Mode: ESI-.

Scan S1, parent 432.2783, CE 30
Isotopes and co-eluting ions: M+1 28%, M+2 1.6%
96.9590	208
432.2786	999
Tentative composition C22H42NO5S-. A better scan would help confirm this. Estimated probability 0.75. RT = 27 s.
Peak formulas, by exact mass: 96.9590 HO4S- | 432.2786 C22H42NO5S- precursor

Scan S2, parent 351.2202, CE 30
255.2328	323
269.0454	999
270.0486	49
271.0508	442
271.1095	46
Tentative composition C17H35O5S-. This ion alone may not settle the call. Some main peaks are unassigned, so the spectrum may be mixed. The spectrum may be mixed. RT = 32 s

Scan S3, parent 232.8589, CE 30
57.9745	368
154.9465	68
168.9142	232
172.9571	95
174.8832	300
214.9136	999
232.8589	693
Likely inorganic or metal-containing ion. Estimated probability 0.80. The spectrum may be mixed. RT = 51 s

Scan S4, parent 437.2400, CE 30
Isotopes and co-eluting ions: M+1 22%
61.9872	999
Ranked ion formulas (unconfirmed): C21H33N4O6- (score 0.21, explains 72%). RT = 29 s

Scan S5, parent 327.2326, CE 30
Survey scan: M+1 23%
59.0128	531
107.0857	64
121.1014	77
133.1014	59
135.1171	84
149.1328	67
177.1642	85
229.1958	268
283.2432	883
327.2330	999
Not annotated. RT = 31 s

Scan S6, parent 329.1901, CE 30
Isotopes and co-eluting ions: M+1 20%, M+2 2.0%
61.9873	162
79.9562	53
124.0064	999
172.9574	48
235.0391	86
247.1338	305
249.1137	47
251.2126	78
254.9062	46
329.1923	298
Ranked ion formulas (unconfirmed): C16H29N2O3S- (score 0.32, explains 60%). RT = 62 s

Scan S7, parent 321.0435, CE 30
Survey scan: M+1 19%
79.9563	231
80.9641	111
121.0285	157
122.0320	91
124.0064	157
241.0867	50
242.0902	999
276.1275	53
C15H13O6S-; most likely C15H14O6S as [M-H]-. No structure assigned. Some main peaks are unassigned, so the spectrum may be mixed. RT = 33 s

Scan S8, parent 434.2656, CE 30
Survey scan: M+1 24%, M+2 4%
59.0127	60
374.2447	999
C23H36N3O5-; most likely C21H33N3O3 as [M+CH3COO]-. No structure assigned. RT = 29 s

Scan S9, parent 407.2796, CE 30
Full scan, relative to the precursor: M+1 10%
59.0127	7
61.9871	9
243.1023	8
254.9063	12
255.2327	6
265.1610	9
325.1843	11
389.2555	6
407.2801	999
Tentative composition C24H39O5-. A better scan would help confirm this. RT = 64 s

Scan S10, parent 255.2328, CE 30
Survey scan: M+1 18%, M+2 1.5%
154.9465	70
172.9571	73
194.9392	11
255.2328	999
C16H31O2-; most likely C16H32O2 as [M-H]-. No structure assigned. RT = 39 s

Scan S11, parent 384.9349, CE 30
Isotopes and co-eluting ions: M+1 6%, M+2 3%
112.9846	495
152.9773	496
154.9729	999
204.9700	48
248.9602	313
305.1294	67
Likely inorganic or metal-containing ion. Estimated probability 0.80. RT = 33 s

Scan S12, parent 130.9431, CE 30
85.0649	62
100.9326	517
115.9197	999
Likely inorganic or metal-containing ion. Estimated probability 0.80. RT = 43 s

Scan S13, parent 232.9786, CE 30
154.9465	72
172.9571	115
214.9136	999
Likely inorganic or metal-containing ion. Estimated probability 0.80. The spectrum may be mixed. RT = 47 s

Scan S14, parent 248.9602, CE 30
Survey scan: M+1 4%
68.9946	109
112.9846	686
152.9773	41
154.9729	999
Likely inorganic or metal-containing ion. Estimated probability 0.80. RT = 32 s

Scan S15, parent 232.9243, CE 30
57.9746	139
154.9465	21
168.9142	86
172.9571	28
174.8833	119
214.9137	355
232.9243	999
Likely inorganic or metal-containing ion. Estimated probability 0.80. RT = 52 s

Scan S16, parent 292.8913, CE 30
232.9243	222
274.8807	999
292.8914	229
Likely inorganic or metal-containing ion. Estimated probability 0.80. RT = 45 s

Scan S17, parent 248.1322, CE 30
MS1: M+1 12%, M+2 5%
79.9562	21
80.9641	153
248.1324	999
C11H22NO3S-; most likely C11H23NO3S as [M-H]-. No structure assigned. Likely class: Organic sulfonic acids and derivatives. Estimated probability 0.78. RT = 31 s.
Peak formulas, by exact mass: 80.9641 HO3S- (loss of C11H21N) | 248.1324 C11H22NO3S- precursor

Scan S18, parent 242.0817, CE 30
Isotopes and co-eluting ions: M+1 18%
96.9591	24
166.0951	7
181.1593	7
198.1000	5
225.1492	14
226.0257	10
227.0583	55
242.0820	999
C14H12NO3-; most likely C14H13NO3 as [M-H]-. No structure assigned. RT = 30 s

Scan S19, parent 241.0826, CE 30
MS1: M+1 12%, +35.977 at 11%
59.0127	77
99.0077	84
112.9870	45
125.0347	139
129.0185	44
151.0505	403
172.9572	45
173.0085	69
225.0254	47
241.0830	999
Ranked ion formulas (unconfirmed): C10H13N2O5- (score 0.72, explains 63%). The first would be C10H14N2O5 as [M-H]-. If C10H13N2O5-: peaks explained: 151.0505 C7H7N2O2-, 129.0185 C5H5O4-, 125.0347 C5H5N2O2-, 112.9870 C4HO4-, 99.0077 C4H3O3-, 59.0127 C2H3O2-. RT = 68 s

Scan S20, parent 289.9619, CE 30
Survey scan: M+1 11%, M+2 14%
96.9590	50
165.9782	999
C9H8NO4S3-; most likely C9H9NO4S3 as [M-H]-. No structure assigned. Likely class: Benzothiazoles. Estimated probability 0.87. RT = 30 s.
Peak formulas, by exact mass: 96.9590 HO4S- (loss of C9H7NS2) | 165.9782 C7H4NS2- (loss of C2H4O4S)
Chance of each structure for C9H9NO4S3 [M-H]-: O=S(=O)(O)OCCSc1nc2ccccc2s1 (in silico) 0.21 | none of these 0.79

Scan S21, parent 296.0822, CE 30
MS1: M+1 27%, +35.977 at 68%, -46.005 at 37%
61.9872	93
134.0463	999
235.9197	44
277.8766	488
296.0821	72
Tentative composition C11H14N5O3S-. Estimated probability 0.62. RT = 65 s.
Peak formulas, by exact mass: 134.0463 C5H4N5- (loss of C6H10O3S) | 296.0821 C11H14N5O3S- precursor

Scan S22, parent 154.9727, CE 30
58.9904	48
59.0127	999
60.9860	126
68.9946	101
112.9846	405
Reads as salt cluster ion (C2H5O4NaK-). Estimated probability 0.97. The spectrum may be mixed. RT = 37 s

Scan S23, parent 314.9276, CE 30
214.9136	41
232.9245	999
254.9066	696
Likely inorganic or metal-containing ion. Estimated probability 0.80. RT = 49 s

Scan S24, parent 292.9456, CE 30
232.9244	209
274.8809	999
Likely inorganic or metal-containing ion. Estimated probability 0.80. The spectrum may be mixed. RT = 46 s

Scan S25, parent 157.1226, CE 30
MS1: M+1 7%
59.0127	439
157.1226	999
C9H17O2-; most likely C9H18O2 as [M-H]-. No structure assigned. A better scan would help confirm this. Estimated probability 0.91. RT = 42 s.
Peak formulas, by exact mass: 59.0127 C2H3O2- (loss of C7H14) | 157.1226 C9H17O2- precursor
Chance of each structure for C9H18O2 [M-H]-: Heptyl acetate, CCCCCCCOC(C)=O 0.25 | 3,5,5-trimethyl-hexanoic acid, CC(CC(=O)O)CC(C)(C)C 0.06 | none of these 0.69

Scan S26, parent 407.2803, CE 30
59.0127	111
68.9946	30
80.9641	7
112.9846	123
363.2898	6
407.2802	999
The ion is C24H39O5-. A better scan would help confirm this. The spectrum may be mixed. RT = 35 s

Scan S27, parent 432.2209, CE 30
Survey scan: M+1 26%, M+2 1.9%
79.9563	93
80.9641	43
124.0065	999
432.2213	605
Ranked ion formulas (unconfirmed): C24H34NO4S- (score 0.63, explains 94%). The first would be C24H35NO4S as [M-H]-. If C24H34NO4S-: main product ions: 124.0065 C2H6NO3S-, 80.9641 HO3S-. RT = 31 s

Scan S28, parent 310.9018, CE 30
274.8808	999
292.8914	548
Likely inorganic or metal-containing ion. Estimated probability 0.80. RT = 47 s

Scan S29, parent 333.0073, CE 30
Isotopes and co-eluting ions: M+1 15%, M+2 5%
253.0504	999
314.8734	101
C15H9O7S-; most likely C15H10O7S as [M-H]-. No structure assigned. RT = 44 s

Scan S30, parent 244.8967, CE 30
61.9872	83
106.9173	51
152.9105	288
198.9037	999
Likely inorganic or metal-containing ion. Estimated probability 0.80. RT = 57 s

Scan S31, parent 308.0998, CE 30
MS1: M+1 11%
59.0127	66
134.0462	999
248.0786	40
C12H14N5O5-; most likely C12H15N5O5 as [M-H]-. No structure assigned. Likely class: Purine nucleosides. Estimated probability 0.86. RT = 69 s.
Peak formulas, by exact mass: 59.0127 C2H3O2- | 134.0462 C5H4N5- (loss of C7H10O5)
Chance of each structure for C12H15N5O5 [M-H]-: CC(=O)OCC1OC(n2cnc3c(N)ncnc32)C(O)C1O 0.37 | CC(=O)OC1C(CO)OC(n2cnc3c(N)ncnc32)C1O 0.07 | CC(=O)OC1C(O)C(CO)OC1n1cnc2c(N)ncnc21 0.05 | none of these 0.51

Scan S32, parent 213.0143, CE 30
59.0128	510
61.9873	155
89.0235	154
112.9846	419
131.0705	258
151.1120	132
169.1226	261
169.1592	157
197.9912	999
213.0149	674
Tentative composition C7H5N2O6-. The call may need more than this one scan. The spectrum may be mixed. RT = 48 s

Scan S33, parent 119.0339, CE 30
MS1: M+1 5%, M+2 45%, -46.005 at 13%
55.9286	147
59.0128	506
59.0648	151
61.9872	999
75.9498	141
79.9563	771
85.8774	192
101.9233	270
The ion at 59.0128 would be the monomer if this is a proton-bound dimer. Precursor loses C2H4O2 to 59.0128. RT = 64 s

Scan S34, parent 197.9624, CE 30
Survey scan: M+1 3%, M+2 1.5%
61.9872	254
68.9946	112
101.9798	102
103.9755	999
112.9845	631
Likely inorganic or metal-containing ion. Estimated probability 0.80. RT = 37 s

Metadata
Organism: Mus musculus
Mass spectrometer: Thermo Q Exactive HF-X Orbitrap
Treatment: fed (control)
Material: Liver
Extract: acetonitrile/methanol/water 4/4/2
Method: HILIC negative mode
Genotype: wild type
This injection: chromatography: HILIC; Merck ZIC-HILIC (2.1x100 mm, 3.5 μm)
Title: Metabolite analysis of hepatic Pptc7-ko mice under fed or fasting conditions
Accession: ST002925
